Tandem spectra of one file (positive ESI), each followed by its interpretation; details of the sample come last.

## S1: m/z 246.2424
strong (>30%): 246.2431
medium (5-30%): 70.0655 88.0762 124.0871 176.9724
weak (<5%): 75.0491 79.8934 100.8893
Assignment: Tentative composition C14H32NO2+. RT 5.7 min.

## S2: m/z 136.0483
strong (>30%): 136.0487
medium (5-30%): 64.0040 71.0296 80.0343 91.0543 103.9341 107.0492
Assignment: The ion is C4H7N3NaO+. This ion alone may not settle the call. RT 5.6 min.

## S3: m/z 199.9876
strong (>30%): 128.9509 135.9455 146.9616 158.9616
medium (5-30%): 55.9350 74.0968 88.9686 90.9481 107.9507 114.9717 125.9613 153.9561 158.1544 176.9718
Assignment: Reads as inorganic or metal-containing ion. RT 5.7 min.

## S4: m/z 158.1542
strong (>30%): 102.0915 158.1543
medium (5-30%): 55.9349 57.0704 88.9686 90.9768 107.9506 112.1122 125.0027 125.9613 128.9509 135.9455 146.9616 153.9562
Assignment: Ion C9H20NO+, likely [M+H]+ of C9H19NO; structure open. RT 5.6 min.

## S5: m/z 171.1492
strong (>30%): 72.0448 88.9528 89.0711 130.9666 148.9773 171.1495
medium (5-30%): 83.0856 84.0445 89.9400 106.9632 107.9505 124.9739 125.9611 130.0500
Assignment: The ion is C9H19N2O+. This scan alone may not settle the call. Some main peaks are unassigned, so the spectrum may be mixed. RT 5.7 min.

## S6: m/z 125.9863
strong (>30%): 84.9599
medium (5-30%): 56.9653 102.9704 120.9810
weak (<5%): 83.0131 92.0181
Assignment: Reads as calcium adduct ion (CaC3H4NO2+). RT 5.6 min.

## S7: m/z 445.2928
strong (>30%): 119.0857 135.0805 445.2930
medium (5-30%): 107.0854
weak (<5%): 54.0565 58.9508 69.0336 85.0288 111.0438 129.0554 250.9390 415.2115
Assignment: Fragments with one fitting formula: 135.0805 C9H11O+, 119.0857 C9H11+, 107.0854 C8H11+. Formula candidates: C25H42NaO5+ 0.45. RT 5.5 min.

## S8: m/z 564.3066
strong (>30%): 104.1071 [C5H14NO+]
medium (5-30%): 86.0966 [C5H12N+] 146.9823 [C2H5NaO4P+] 505.2336 [C25H39NaO7P+]
weak (<5%): 91.0547 95.0858 105.1105 121.1024 140.0692 164.9952 199.0697 304.7025 506.2405 564.3093 [precursor]
Assignment: Tentatively the lipid LPC 20:5 (C28H48NO7P, [M+Na]+). RT 5.7 min.
